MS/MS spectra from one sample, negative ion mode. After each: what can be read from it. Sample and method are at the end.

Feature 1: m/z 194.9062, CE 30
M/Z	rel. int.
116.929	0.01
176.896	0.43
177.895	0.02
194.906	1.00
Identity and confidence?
Reads as inorganic or metal-containing ion. Confidence 0.80. tR 291 s.

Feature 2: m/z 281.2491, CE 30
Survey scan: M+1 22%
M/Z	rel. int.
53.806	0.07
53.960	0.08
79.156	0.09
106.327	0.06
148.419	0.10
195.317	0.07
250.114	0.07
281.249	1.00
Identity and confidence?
Composition C18H33O2-; not identified further. This scan alone may not settle the call. tR 288 s.

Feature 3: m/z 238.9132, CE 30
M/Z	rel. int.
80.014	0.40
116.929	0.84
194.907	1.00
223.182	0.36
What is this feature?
Reads as inorganic or metal-containing ion. Confidence 0.65. The spectrum may be mixed. tR 288 s.

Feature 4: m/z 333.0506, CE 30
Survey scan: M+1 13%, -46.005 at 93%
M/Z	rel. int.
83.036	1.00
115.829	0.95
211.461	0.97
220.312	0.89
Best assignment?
Reads as inorganic or metal-containing ion. This scan alone may not settle the call. Confidence 0.78. tR 289 s.

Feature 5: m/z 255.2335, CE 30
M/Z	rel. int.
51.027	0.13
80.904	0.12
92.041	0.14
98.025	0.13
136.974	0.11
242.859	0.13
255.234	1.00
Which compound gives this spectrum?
Ion formula probably C16H31O2-. The spectrum may be mixed. tR 286 s.

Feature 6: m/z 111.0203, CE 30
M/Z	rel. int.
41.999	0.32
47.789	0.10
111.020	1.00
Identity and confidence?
Composition C4H3N2O2-; not identified further. This scan alone may not settle the call. Confidence 0.98. tR 291 s.
Annotated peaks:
41.999: CNO- loss of C3H3NO
111.020: precursor
Structure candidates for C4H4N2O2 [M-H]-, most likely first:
Uracil, O=c1cc[nH]c(=O)[nH]1, p=35%
4-methylidenepyrazolidine-3,5-dione, C=C1C(=O)NNC1=O, p=4%
other, p=61%

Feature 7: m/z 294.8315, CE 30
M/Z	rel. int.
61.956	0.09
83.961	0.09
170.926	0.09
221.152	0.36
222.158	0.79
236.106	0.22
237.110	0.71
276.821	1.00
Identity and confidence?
Reads as inorganic or metal-containing ion. This scan alone may not settle the call. Confidence 0.78. The spectrum may be mixed. tR 285 s.

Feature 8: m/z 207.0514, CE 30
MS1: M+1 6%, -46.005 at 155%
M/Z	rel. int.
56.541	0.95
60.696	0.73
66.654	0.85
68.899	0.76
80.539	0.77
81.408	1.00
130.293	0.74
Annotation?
Composition C7H11O7-; not identified further. This scan alone may not settle the call. Much of the strong signal is not assigned to this ion. tR 293 s.

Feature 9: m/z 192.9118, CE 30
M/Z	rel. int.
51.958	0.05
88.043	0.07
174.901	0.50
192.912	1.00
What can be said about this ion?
Reads as inorganic or metal-containing ion. This scan alone may not settle the call. Confidence 0.78. tR 292 s.

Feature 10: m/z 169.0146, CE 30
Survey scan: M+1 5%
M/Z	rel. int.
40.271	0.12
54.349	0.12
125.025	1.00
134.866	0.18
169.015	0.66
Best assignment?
Tentatively Gallic acid, O=C(O)c1cc(O)c(O)c(O)c1 (C7H6O5, [M-H]-). Confidence 0.51. tR 289 s.
Annotated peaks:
125.025: C6H5O3- loss of CO2
169.015: precursor
Structure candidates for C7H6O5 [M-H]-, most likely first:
Gallic acid, O=C(O)c1cc(O)c(O)c(O)c1, p=51%
Phloroglucinol carboxylic acid, O=C(O)c1c(O)cc(O)cc1O, p=8%
other, p=41%

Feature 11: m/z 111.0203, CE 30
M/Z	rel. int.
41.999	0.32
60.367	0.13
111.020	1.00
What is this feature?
C4H3N2O2-; most likely C4H4N2O2 as [M-H]-. No structure assigned. This scan alone may not settle the call. Confidence 0.79. tR 286 s.
Annotated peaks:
41.999: CNO- loss of C3H3NO
111.020: precursor
Structure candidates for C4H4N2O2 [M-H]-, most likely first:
Uracil, O=c1cc[nH]c(=O)[nH]1, p=39%
4-methylidenepyrazolidine-3,5-dione, C=C1C(=O)NNC1=O, p=5%
other, p=56%

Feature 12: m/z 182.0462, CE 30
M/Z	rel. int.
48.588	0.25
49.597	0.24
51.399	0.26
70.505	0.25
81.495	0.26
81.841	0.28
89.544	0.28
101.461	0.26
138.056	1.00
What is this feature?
Composition C8H8NO4-; not identified further. This scan alone may not settle the call. Much of the strong signal is not assigned to this ion. tR 286 s.

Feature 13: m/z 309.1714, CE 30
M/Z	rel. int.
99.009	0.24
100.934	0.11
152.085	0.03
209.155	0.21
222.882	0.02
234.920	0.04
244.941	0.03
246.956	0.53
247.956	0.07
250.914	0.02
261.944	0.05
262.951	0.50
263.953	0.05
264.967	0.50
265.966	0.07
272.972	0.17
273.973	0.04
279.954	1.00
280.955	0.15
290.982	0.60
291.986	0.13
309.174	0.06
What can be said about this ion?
Ion formula probably C17H25O5-. The call may need more than this one scan. Much of the strong signal is not assigned to this ion. The spectrum may be mixed. tR 286 s.

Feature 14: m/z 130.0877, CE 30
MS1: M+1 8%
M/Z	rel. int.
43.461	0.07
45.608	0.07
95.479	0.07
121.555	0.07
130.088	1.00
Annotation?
Composition C6H12NO2-; not identified further. This scan alone may not settle the call. tR 291 s.

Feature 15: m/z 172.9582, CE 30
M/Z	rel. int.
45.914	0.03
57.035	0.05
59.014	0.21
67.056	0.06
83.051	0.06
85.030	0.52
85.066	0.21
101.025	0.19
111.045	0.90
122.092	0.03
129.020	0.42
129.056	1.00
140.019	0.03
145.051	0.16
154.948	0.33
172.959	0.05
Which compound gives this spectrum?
Neutral losses: H2O to 154.948. The spectrum may be mixed. tR 290 s.

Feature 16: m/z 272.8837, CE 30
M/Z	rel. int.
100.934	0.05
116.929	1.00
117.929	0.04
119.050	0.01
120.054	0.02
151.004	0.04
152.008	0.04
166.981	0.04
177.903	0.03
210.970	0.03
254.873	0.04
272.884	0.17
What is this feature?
Reads as inorganic or metal-containing ion. Confidence 0.80. tR 291 s.

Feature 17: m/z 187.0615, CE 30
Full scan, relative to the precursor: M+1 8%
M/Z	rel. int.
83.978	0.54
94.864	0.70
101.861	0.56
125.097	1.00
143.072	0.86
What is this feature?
C8H11O5-; most likely C8H12O5 as [M-H]-. No structure assigned. Much of the strong signal is not assigned to this ion. tR 287 s.

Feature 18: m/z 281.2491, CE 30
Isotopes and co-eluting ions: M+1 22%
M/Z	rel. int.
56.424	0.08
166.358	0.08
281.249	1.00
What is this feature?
Composition C18H33O2-; not identified further. This scan alone may not settle the call. tR 293 s.

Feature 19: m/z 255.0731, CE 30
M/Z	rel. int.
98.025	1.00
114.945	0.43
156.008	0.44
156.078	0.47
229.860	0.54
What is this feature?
Ion formula probably C8H15O9-. This ion alone may not settle the call. tR 293 s.

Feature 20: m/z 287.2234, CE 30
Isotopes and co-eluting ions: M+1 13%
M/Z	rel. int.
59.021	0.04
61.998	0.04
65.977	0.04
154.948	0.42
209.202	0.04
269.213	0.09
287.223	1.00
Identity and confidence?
Ion formula probably C16H31O4-. tR 290 s.

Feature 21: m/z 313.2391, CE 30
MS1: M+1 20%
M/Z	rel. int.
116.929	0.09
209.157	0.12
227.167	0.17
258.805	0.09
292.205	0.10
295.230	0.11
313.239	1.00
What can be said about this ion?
Composition C18H33O4-; not identified further. tR 293 s.

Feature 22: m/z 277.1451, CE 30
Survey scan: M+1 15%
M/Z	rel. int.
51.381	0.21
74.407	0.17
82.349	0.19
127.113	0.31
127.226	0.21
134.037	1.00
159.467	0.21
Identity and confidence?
C16H21O4-; most likely C16H22O4 as [M-H]-. No structure assigned. Confidence 0.86. tR 287 s.
Annotated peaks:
127.113: C8H15O- loss of C8H6O3
134.037: C8H6O2-•
Structure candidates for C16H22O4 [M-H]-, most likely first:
MEHP, CCCCC(CC)COC(=O)c1ccccc1C(=O)O, p=16%
Octyl hydrogen phthalate, CCCCCCCCOC(=O)c1ccccc1C(=O)O, p=11%
other, p=73%

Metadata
Organism: Thermus thermophilus
Acquired on: Thermo Orbitrap Exploris 120
Strain: isolate AR1
Material: sterilized milk culture
Treatment: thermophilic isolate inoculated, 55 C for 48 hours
Group: thermophile
Method: negative ion mode
Run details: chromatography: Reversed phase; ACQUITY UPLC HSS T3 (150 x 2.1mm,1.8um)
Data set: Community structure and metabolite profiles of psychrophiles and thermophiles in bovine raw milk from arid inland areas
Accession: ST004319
